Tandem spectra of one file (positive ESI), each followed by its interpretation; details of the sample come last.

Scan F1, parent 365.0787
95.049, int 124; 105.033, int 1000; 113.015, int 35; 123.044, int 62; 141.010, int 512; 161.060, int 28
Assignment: Tentative composition C18H18ClO6+. It comes off at 565 s.

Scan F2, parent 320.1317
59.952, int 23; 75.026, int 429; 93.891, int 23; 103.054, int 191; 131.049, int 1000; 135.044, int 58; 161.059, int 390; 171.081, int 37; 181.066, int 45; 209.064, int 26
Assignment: Small ions: 103.054 C8H7+. Formula candidates: C17H22NO3S+ 0.79. If right, neutral C17H21NO3S, [M+H]+. It comes off at 565 s.

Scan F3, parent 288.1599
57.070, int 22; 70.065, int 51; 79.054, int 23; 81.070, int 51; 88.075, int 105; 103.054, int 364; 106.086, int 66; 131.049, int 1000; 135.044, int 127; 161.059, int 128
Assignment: C17H22NO3+; most likely C17H21NO3 as [M+H]+. No structure assigned. Class: Benzodioxoles. It comes off at 566 s.
Possible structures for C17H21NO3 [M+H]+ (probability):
  5-(1,3-benzodioxol-5-yl)-1-piperidin-1-ylpent-4-en-1-one, O=C(CCC=Cc1ccc2c(c1)OCO2)N1CCCCC1 (in silico) (15%)
  none of these (85%)

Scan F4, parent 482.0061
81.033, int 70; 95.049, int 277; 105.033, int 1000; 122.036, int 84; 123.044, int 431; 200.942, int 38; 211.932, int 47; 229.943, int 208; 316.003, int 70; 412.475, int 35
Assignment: Small ions: 123.044 C7H7O2+, 95.049 C6H7O+, 81.033 C5H5O+. It comes off at 566 s.

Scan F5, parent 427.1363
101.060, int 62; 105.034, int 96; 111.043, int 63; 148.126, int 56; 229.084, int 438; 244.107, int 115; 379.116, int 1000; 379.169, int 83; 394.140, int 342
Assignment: Tentative composition C21H24NaO8+. Another ion of the same compound would help confirm this. It comes off at 570 s.

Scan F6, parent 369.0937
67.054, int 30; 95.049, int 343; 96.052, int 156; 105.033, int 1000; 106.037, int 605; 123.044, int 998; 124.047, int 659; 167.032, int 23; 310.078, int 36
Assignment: Fragments: 123.044 C7H7O2+, 105.033 C7H5O+, 95.049 C6H7O+. C18H18NaO7+; most likely C18H18O7 as [M+Na]+. No structure assigned. Class: Benzene and substituted derivatives. It comes off at 572 s.
Possible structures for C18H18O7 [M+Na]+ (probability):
  CC(=O)OC1C=CC2OC2(COC(=O)c2ccccc2)C1OC(C)=O (12%)
  CC(=O)OC(OC(=O)c1ccccc1)C1=CC=CC(O)C1OC(C)=O (7%)
  CC(=O)OCC1C=CC(=O)C(OC(=O)c2ccccc2)C1OC(C)=O (4%)
  none of these (77%)

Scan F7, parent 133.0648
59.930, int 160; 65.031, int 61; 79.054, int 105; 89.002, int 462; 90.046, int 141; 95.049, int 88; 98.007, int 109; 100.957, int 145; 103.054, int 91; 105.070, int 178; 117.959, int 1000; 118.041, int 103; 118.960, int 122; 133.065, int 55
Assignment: Mass differences fit CO to 105.070. The ion is C9H9O+. May be an in-source fragment. Some main peaks are unassigned, so the spectrum may be mixed. It comes off at 584 s.

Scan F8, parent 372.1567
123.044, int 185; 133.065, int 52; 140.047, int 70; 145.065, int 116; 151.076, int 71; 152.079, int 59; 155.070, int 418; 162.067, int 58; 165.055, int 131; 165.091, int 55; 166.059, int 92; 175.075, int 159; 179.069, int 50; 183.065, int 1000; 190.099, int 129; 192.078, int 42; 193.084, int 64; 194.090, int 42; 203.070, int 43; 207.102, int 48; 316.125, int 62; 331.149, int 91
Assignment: Small ions: 165.091 C10H13O2+, 155.070 C8H11O3+, 151.076 C9H11O2+, 123.044 C7H7O2+. It comes off at 585 s.

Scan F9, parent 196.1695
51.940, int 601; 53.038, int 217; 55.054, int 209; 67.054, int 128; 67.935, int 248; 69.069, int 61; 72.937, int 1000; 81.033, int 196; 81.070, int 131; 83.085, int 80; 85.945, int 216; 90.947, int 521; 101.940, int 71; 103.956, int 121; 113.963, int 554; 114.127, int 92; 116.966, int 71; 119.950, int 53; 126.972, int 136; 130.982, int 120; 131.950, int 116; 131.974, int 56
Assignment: Tentative composition C12H22NO+. Some main peaks are unassigned, so the spectrum may be mixed. It comes off at 591 s.

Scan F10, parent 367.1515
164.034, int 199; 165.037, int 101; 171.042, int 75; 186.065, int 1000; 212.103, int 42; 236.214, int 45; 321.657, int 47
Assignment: Tentative composition C20H24NaO5+. It comes off at 591 s.
Possible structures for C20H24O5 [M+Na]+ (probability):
  CC=Cc1ccc(OC(C)C(O)c2ccc(O)c(OC)c2)c(OC)c1 (23%)
  C=CCc1ccc(OC(C)C(O)c2ccc(O)c(OC)c2)c(OC)c1 (8%)
  none of these (69%)

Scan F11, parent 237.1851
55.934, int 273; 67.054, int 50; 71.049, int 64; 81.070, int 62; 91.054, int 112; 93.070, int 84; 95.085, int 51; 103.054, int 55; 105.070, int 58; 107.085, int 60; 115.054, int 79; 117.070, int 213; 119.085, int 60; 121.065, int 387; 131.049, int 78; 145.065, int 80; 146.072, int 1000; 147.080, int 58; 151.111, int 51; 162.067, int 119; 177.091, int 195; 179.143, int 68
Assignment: Tentative composition C15H25O2+. Some main peaks are unassigned, so the spectrum may be mixed. It comes off at 592 s.

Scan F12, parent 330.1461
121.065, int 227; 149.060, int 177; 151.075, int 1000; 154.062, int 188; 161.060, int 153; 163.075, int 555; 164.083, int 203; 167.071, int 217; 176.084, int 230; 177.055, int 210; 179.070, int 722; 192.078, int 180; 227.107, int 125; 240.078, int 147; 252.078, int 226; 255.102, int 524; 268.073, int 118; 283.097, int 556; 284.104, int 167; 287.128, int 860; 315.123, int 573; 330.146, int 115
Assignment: Mass differences fit C2H6O to 284.104. Small ions: 167.071 C9H11O3+, 151.075 C9H11O2+, 121.065 C8H9O+. It comes off at 596 s.

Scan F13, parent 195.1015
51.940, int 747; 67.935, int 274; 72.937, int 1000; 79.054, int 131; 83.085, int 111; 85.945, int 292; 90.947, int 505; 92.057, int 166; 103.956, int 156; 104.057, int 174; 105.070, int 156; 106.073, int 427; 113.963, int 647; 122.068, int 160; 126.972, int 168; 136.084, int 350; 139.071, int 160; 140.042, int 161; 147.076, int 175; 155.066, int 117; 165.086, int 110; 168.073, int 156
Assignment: Fragments: 105.070 C8H9+, 83.085 C6H11+, 79.054 C6H7+. Tentative composition C11H15O3+. Some main peaks are unassigned, so the spectrum may be mixed. It comes off at 597 s.

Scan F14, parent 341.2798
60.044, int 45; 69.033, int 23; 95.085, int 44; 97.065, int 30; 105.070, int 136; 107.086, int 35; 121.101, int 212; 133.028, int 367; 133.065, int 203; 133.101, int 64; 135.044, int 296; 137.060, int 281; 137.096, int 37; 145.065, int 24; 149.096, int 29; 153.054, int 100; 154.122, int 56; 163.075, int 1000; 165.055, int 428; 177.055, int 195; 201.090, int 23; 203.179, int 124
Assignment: Small ions: 154.122 C9H16NO+, 137.060 C8H9O2+, 133.101 C10H13+, 121.101 C9H13+, 105.070 C8H9+. It comes off at 599 s.

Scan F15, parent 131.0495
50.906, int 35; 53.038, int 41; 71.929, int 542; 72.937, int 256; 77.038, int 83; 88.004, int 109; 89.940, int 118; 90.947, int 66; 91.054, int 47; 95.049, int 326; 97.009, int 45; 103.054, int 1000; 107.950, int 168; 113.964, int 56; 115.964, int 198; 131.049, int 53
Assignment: Mass differences fit CO to 103.054. Peaks explained: 103.054 C8H7+, 77.038 C6H5+. The ion is C9H7O+. Some main peaks are unassigned, so the spectrum may be mixed. It comes off at 603 s.

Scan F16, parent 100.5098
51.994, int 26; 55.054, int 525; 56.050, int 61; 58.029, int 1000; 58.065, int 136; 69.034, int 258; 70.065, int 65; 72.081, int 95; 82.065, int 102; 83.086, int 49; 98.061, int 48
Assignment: No confident match or formula. It comes off at 609 s.

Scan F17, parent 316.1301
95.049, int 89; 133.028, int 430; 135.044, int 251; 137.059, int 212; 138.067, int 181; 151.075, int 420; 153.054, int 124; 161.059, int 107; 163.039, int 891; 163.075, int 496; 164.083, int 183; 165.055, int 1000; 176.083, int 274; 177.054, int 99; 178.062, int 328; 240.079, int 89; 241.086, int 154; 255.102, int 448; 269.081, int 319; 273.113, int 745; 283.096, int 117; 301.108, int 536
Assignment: Reads as calcium adduct ion (CaC12H24N2O5+). It comes off at 610 s.

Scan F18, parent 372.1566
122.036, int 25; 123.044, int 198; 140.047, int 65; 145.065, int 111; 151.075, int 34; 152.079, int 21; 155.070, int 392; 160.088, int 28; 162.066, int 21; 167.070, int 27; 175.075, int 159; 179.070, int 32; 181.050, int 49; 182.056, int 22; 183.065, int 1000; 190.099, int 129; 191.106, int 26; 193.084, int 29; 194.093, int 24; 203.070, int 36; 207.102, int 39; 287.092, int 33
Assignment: Small ions: 155.070 C8H11O3+, 123.044 C7H7O2+. Formula candidates: C19H22N3O5+ 0.09. It comes off at 629 s.

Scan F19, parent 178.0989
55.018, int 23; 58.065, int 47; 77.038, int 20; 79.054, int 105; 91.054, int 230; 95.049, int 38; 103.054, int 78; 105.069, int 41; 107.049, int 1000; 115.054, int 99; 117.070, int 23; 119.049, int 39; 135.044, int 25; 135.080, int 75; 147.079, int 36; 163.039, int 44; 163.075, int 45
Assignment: Small ions: 135.080 C9H11O+, 107.049 C7H7O+, 103.054 C8H7+, 91.054 C7H7+, 79.054 C6H7+. Often a marker: 91.054 (benzyl or tropylium); isomers are possible. Formula candidates: C7H17NO2P+ 0.45. It comes off at 630 s.

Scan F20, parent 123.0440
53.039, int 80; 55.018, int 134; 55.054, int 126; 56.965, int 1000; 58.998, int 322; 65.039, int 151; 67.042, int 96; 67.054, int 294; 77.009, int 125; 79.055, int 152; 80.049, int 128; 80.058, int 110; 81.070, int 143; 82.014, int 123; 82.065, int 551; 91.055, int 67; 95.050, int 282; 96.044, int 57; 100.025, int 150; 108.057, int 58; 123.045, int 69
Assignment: Mass differences fit CO to 95.050, CO2 to 79.055. C7H7O2+; most likely C7H6O2 as [M+H]+. No structure assigned. It comes off at 631 s.

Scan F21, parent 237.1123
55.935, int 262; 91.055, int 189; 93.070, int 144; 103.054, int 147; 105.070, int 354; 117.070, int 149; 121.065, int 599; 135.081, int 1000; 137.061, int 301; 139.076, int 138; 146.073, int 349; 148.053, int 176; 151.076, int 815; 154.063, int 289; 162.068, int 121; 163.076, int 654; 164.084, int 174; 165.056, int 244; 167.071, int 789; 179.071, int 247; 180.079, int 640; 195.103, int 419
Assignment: Mass differences fit C5H8O4 to 105.070, C6H10O4 to 91.055. The ion is C13H17O4+. Another ion of the same compound would help confirm this. It comes off at 632 s.

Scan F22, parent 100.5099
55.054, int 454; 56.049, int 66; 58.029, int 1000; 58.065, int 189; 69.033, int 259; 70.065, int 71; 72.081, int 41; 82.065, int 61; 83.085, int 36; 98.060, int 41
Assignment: No confident match or formula. It comes off at 634 s.

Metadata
Sample origin: Piper
Instrument: Orbitrap ID-X
Preparation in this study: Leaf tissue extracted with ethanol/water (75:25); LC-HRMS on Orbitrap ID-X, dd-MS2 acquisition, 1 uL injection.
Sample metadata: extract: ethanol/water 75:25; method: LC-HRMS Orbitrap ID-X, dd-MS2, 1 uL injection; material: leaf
Study: Piper Plants LC-HRMS Screening
Keywords: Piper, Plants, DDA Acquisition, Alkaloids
